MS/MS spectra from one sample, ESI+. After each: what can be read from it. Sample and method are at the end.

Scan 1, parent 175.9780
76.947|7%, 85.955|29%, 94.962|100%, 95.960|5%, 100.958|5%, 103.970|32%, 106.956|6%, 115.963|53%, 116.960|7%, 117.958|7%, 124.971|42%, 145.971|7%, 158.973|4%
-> Likely inorganic or metal-containing ion. Confidence 0.80. Elutes at 6 s.

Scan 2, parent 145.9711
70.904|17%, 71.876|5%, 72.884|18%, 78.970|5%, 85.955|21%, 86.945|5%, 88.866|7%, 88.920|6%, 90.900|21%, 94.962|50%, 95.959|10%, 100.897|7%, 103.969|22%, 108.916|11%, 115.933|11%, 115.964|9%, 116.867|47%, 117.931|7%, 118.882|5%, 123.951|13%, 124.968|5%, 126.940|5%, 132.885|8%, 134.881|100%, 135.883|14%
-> Likely inorganic or metal-containing ion. Confidence 0.80. Elutes at 7 s.

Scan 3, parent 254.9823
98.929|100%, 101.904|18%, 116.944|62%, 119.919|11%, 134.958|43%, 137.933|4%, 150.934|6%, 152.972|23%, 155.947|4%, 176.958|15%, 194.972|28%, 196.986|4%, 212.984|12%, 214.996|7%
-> Likely inorganic or metal-containing ion. Confidence 0.80. Elutes at 10 s.

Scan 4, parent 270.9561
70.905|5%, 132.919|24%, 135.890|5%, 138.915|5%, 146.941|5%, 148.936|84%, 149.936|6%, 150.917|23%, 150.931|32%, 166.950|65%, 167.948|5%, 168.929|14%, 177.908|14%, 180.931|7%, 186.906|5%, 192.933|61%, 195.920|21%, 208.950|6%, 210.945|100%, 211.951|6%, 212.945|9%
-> Likely inorganic or metal-containing ion. Confidence 0.80. Elutes at 12 s.

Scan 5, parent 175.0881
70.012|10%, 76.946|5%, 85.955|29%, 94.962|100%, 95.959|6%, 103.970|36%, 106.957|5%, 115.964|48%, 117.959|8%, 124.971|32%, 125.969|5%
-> Likely inorganic or metal-containing ion. Confidence 0.80. Elutes at 14 s.

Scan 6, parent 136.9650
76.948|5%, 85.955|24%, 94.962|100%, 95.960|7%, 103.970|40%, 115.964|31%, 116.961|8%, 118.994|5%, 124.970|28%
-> Likely inorganic or metal-containing ion. Confidence 0.80. Elutes at 18 s.

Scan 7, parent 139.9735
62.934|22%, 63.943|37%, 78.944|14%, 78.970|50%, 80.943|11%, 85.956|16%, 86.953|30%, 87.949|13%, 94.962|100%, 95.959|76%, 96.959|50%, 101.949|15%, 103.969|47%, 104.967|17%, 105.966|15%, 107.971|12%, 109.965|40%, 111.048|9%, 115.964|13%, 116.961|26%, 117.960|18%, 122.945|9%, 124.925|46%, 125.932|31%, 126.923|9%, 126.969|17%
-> Likely inorganic or metal-containing ion. Confidence 0.80. Elutes at 25 s.

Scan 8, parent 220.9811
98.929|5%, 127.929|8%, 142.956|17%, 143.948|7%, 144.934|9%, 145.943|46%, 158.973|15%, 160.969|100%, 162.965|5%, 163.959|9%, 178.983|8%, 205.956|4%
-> Likely inorganic or metal-containing ion. Confidence 0.80. Elutes at 34 s.

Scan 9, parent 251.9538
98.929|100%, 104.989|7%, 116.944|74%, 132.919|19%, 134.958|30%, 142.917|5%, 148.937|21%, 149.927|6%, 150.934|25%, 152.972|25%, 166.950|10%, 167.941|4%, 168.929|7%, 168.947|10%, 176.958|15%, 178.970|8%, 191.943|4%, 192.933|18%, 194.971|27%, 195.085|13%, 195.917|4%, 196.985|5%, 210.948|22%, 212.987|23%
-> Likely inorganic or metal-containing ion. Confidence 0.80. Elutes at 36 s.

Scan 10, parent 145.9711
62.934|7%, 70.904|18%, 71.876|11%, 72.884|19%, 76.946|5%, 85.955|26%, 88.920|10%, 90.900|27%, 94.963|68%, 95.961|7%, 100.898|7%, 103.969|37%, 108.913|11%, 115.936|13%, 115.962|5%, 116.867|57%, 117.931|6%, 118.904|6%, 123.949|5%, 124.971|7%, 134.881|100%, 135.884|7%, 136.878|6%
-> Likely inorganic or metal-containing ion. Confidence 0.80. Elutes at 46 s.

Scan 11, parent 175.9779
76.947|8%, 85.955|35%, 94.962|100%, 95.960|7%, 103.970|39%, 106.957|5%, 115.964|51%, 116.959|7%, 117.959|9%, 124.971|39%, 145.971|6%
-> Likely inorganic or metal-containing ion. Confidence 0.80. Elutes at 47 s.

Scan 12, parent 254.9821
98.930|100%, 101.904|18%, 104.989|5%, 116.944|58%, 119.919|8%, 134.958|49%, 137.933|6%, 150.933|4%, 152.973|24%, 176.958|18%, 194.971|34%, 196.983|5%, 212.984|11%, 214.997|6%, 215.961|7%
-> Likely inorganic or metal-containing ion. Confidence 0.80. Elutes at 54 s.

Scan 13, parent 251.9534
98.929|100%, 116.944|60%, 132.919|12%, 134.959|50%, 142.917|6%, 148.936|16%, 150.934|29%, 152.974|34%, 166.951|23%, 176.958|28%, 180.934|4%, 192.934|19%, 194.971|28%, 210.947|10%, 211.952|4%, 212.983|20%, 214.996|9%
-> Likely inorganic or metal-containing ion. Confidence 0.80. Elutes at 60 s.

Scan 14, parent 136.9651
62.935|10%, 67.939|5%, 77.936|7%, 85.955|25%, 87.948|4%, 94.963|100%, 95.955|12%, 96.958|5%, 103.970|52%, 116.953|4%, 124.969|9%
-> Likely inorganic or metal-containing ion. Confidence 0.80. Elutes at 61 s.

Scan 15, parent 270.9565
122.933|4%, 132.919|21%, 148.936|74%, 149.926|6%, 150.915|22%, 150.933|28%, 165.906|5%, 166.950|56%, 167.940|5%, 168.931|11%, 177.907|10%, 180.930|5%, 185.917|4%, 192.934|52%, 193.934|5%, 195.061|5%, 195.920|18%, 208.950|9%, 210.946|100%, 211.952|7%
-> Likely inorganic or metal-containing ion. Confidence 0.80. Elutes at 62 s.

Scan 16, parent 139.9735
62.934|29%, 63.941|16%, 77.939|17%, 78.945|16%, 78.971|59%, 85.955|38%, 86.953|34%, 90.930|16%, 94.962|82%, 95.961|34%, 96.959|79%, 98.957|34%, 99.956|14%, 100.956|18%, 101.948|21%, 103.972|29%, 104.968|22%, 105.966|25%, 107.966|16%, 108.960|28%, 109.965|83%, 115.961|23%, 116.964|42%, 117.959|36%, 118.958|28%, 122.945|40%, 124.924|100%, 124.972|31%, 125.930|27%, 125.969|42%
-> Likely inorganic or metal-containing ion. Confidence 0.80. Elutes at 63 s.

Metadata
Instrument: impact HD
Run details: treatment: coffee extract; run type: medium control; medium: diluted BHI; setting: anaerobic; extract: 50% methanol-water; time: 48 h
Title: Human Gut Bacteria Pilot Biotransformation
